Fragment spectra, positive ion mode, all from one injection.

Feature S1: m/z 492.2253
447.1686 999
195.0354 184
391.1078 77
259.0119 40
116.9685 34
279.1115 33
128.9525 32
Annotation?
Formula candidates: C22H40NO7P2+, score 0.15. Losses from the precursor: C2H7N to 447.1686. Observed at 16.2 min.

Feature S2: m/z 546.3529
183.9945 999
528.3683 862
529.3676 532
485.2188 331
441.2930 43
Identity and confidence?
Ion formula C28H53NO7P+; adduct and structure open. This scan alone may not settle the call. Some main peaks are unassigned, so the spectrum may be mixed. Observed at 16.5 min.

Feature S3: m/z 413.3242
287.2209 999 C16H31O4+
269.2105 802 C16H29O3+
341.2675 469 C20H37O4+ loss of C4H8O
323.2571 318 C20H35O3+ loss of C4H10O2
223.2049 203 C15H27O+
205.1944 150 C15H25+
251.1997 145 C16H27O2+
109.1009 82 C8H13+
135.1166 63 C10H15+
95.0853 62 C7H11+
215.1791 52 C16H23+
121.1008 49 C9H13+
123.1166 46 C9H15+
305.2468 46
149.1322 44 C11H17+
153.1269 43 C10H17O+
167.1426 43 C11H19O+
111.0437 39
What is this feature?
Tentative composition C24H45O5+. (p = 0.81). Observed at 16.6 min.

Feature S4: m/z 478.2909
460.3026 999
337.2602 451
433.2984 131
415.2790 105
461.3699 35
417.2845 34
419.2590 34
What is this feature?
Ion formula C23H45NO7P+; adduct and structure open. This scan alone may not settle the call. Some main peaks are unassigned, so the spectrum may be mixed. Observed at 16.7 min.

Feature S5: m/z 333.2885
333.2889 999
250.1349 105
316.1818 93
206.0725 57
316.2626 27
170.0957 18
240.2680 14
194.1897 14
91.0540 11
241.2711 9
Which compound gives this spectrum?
Losses from the precursor: NH3 to 316.2626. By mass alone: 91.0540 C7H7+. Observed at 16.8 min.

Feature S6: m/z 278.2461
278.2471 999 C18H32NO+ (precursor)
261.2209 304 C18H29O+ loss of NH3
152.1065 283 C9H14NO+
124.1117 250 C8H14N+
260.2367 160 C18H30N+ loss of H2O
243.2102 144 C18H27+ loss of H2O + NH3
141.1269 114 C9H17O+
123.1165 98 C9H15+
170.1171 96
95.0853 78 C7H11+
180.1377 76 C11H18NO+ loss of C7H14
109.1009 65 C8H13+
163.1476 45 C12H19+
190.1584 39 C13H20N+ loss of C5H12O
137.1321 39 C10H17+
204.1741 35 C14H22N+ loss of C4H10O
177.1631 31 C13H21+
149.1319 31 C11H17+
What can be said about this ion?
A weak lead: FA 18:3 amide, C18H31NO, [M+H]+. (p = 0.56). Observed at 17.1 min.

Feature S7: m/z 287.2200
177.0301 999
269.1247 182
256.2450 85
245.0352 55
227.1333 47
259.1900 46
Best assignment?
Tentative composition C16H31O4+. Some main peaks are unassigned, so the spectrum may be mixed. Observed at 17.3 min.

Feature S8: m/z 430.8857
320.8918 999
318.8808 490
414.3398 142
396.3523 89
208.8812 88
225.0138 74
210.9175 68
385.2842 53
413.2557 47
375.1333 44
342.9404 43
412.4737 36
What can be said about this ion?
Likely inorganic or metal-containing ion. This scan alone may not settle the call. (p = 0.78). Observed at 17.4 min.

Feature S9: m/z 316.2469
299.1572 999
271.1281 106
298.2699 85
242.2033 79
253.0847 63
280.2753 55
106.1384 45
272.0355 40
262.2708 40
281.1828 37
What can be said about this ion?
Tentative composition C17H34NO4+. This ion alone may not settle the call. Some main peaks are unassigned, so the spectrum may be mixed. Observed at 17.5 min.

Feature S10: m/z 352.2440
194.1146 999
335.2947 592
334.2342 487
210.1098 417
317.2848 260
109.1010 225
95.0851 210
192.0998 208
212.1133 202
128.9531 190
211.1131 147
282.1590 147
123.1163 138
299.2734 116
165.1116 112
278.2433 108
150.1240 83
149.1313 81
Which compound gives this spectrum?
Losses from the precursor: H2O to 334.2342. By mass alone: 123.1163 C9H15+, 109.1010 C8H13+, 95.0851 C7H11+. Observed at 17.6 min.

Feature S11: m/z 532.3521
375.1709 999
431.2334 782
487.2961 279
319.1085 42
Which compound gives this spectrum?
Formula candidates: C31H51NO4P+, score 0.37. Losses from the precursor: C2H7N to 487.2961. Observed at 17.8 min.

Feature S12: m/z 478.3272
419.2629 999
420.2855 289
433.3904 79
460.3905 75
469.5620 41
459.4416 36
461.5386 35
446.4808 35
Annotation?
Ion formula C24H49NO6P+; adduct and structure open. This scan alone may not settle the call. Observed at 17.9 min.

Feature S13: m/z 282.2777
282.2793 999 C18H36NO+ (precursor)
247.2413 362 C18H31+ loss of H2O + NH3
97.1010 358 C7H13+
265.2520 270 C18H33O+ loss of NH3
135.1165 240 C10H15+
114.0911 235 C6H12NO+
95.0853 217 C7H11+
111.1166 199 C8H15+
149.1321 195 C11H17+
121.1008 187 C9H13+
109.1009 161 C8H13+
100.0754 139 C5H10NO+
111.0802 136 C7H11O+
128.1067 130 C7H14NO+
163.1477 123
97.0646 109 C6H9O+
125.0957 101 C8H13O+
123.1165 99 C9H15+
Identity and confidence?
A weak lead: FA 18:1 amide, C18H35NO, [M+H]+. (p = 0.53). Observed at 18.2 min.

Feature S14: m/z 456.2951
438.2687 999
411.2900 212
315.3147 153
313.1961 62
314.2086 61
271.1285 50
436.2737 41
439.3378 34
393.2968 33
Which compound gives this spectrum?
Tentative composition C25H38N5O3+. Some main peaks are unassigned, so the spectrum may be mixed. Observed at 18.8 min.

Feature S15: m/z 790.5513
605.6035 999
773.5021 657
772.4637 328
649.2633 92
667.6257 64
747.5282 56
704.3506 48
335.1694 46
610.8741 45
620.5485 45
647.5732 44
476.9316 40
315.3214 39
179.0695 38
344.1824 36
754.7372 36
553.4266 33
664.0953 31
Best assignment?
Tentative composition C42H81NO10P+. This scan alone may not settle the call. (p = 0.66). Observed at 18.9 min.

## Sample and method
Organism: Mus musculus
MS platform: LTQ Orbitrap Velos
Sample metadata: treatment: wild-type West Nile virus; strain: C57BL/6J; material: brain cortex; time: 1 days; extract: MPLEx chloroform/methanol, lipid phase; method: LC-MS/MS lipidomics, positive mode, C18 150 mm
Study: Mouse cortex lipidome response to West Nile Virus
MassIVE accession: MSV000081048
